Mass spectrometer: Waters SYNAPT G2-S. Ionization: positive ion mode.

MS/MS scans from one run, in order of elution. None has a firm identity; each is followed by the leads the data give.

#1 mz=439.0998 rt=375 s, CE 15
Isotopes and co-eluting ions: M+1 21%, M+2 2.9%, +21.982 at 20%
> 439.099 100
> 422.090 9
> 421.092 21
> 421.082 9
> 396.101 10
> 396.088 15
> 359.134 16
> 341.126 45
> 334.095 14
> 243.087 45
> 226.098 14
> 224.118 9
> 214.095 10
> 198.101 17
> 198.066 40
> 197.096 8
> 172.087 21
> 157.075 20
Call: Likely formula C17H19N4O8P ([M+H]+, ion C17H20N4O8P+).
Assigned peaks: m/z 172.087 C10H10N3+ | m/z 198.066 C11H8N3O+ | m/z 224.118 C14H14N3+ | m/z 226.098 C13H12N3O+ | m/z 334.095 C15H17N3O4P+ | m/z 341.126 C17H17N4O4+ (loss of H3PO4) | m/z 359.134 C17H19N4O5+ (loss of HPO3) | m/z 421.092 C17H18N4O7P+ (loss of H2O) | m/z 439.099 precursor

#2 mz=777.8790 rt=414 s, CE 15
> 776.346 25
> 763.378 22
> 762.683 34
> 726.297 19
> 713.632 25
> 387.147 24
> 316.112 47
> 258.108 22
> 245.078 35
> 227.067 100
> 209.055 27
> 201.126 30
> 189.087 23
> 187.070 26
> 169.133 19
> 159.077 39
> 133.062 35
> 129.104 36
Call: Reads as multiply charged ion. This ion alone may not settle the call. The spectrum may be mixed.

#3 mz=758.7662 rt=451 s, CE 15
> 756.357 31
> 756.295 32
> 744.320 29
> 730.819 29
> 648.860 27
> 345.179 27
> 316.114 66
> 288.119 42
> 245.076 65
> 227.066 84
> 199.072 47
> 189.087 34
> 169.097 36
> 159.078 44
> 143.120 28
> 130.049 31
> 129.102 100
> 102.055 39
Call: Fragments with one fitting formula: 102.055 C4H8NO2+. The spectrum may be mixed.

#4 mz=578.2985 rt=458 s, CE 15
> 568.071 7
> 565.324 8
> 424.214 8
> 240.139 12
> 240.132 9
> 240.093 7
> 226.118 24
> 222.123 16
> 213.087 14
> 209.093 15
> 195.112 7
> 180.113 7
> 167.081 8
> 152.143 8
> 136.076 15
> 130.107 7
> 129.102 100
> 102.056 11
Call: Fragments with one fitting formula: 152.143 C10H18N+, 136.076 C8H10NO+, 102.056 C4H8NO2+. The spectrum may be mixed.

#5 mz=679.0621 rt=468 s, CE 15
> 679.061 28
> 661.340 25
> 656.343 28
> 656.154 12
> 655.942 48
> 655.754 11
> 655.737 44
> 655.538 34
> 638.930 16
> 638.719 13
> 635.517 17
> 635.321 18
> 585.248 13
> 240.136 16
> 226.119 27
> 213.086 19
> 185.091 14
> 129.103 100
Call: Fragments with one fitting formula: 129.103 C6H13N2O+. The spectrum may be mixed.

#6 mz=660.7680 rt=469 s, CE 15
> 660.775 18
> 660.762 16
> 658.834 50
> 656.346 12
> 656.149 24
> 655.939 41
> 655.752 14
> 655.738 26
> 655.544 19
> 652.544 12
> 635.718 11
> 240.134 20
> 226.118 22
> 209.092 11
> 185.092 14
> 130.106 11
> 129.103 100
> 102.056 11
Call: Fragments with one fitting formula: 129.103 C6H13N2O+, 102.056 C4H8NO2+. The spectrum may be mixed.

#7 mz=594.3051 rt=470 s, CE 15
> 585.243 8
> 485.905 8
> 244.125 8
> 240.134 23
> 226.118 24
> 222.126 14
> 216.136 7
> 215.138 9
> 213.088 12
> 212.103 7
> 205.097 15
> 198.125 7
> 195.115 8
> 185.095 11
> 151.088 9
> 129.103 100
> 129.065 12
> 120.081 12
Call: Fragments with one fitting formula: 129.103 C6H13N2O+, 129.065 C5H9N2O2+, 120.081 C8H10N+. The spectrum may be mixed.

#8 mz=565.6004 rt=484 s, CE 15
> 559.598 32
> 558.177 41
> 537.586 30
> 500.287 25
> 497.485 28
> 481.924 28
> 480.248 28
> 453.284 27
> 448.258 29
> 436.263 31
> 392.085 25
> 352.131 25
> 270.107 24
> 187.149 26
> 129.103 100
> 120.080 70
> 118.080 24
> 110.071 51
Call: Reads as multiply charged ion. This ion alone may not settle the call. The spectrum may be mixed.

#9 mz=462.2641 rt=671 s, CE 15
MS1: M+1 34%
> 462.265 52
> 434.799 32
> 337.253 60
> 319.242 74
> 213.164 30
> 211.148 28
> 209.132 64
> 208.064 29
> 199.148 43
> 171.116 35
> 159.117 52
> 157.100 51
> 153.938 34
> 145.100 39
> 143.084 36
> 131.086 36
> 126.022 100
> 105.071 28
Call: Fragments with one fitting formula: 159.117 C12H15+, 131.086 C10H11+. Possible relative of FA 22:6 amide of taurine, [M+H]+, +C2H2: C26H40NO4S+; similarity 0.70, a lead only.

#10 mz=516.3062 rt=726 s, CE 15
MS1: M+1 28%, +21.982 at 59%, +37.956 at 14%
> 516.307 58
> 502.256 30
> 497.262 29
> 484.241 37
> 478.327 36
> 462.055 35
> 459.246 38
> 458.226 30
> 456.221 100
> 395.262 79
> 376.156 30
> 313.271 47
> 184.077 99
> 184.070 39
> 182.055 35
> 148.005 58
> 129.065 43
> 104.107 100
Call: Best ion formula, uncertain: C26H47NO7P+.

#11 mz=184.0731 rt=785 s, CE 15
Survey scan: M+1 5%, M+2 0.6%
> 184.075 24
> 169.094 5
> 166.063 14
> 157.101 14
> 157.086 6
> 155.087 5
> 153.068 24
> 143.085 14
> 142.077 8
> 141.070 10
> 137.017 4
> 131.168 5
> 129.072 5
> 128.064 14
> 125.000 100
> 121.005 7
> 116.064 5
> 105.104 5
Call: Best ion formula, uncertain: C5H15NO4P+. Class: Organonitrogen compounds. May be an in-source fragment.
Assigned peaks: m/z 121.005 C3H6O3P+ (loss of C2H9NO) | m/z 125.000 C2H6O4P+ (loss of C3H9N) | m/z 166.063 C5H13NO3P+ (loss of H2O) | m/z 184.075 precursor

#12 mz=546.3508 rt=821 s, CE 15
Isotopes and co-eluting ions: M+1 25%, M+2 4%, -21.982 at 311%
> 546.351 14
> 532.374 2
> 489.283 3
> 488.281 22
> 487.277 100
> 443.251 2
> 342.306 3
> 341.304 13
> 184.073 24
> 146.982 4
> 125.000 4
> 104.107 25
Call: Composition C26H54NNaO7P+; not identified further. This ion alone may not settle the call.

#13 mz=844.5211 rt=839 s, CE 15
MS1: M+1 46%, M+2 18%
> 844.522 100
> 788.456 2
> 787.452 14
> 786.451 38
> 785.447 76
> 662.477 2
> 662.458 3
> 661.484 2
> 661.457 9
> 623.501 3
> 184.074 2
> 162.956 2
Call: Best ion formula, uncertain: C46H80KNO8P+. This ion alone may not settle the call.

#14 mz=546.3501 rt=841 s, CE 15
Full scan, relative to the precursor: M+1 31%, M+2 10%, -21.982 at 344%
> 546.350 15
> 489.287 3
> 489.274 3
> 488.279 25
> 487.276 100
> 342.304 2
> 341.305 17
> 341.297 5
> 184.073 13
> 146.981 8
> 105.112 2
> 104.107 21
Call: Composition C26H54NNaO7P+; not identified further.

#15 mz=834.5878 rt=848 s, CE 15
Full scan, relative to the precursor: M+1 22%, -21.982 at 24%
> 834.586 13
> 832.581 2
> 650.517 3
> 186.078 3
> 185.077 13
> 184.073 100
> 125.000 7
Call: Probably PC 40:7, C48H82NO8P, as [M+H]+. What was isolated is the M+2 isotope of that ion.
